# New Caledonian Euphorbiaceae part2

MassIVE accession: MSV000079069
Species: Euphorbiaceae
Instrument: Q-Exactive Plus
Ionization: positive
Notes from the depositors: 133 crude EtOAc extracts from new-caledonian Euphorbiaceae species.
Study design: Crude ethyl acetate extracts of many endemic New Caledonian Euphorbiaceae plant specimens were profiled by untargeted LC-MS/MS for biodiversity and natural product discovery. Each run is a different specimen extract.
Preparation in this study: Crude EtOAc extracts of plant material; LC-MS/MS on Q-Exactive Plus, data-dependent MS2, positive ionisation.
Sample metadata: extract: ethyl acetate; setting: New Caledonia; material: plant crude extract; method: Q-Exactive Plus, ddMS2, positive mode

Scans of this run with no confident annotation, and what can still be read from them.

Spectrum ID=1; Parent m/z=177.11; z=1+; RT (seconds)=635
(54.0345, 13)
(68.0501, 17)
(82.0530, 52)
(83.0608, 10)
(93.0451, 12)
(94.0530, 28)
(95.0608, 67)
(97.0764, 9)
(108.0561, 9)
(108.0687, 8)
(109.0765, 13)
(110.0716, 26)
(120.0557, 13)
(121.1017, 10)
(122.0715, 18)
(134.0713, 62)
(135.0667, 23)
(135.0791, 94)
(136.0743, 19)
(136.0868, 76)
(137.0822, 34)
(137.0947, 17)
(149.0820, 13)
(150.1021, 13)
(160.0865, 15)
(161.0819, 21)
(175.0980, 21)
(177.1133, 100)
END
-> Small ions: 110.0716 C5H8N3+, 109.0765 C6H9N2+, 97.0764 C5H9N2+, 95.0608 C5H7N2+, 83.0608 C4H7N2+, 68.0501 C4H6N+, 54.0345 C3H4N+.

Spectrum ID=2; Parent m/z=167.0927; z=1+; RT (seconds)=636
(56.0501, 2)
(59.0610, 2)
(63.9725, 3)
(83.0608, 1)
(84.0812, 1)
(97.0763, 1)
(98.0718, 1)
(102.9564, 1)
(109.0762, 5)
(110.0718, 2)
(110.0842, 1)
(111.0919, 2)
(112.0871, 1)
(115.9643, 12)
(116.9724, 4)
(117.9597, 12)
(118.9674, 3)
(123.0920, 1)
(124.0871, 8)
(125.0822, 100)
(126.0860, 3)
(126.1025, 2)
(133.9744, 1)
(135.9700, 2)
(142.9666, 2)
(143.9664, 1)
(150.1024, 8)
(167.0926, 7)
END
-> Small ions: 125.0822 C5H9N4+, 124.0871 C6H10N3+.

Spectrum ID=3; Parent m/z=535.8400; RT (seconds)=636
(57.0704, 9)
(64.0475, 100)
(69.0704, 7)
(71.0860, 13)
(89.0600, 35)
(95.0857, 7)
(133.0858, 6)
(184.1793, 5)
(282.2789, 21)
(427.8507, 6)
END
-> Likely inorganic or metal-containing ion. This scan alone may not settle the call. (p = 0.78)
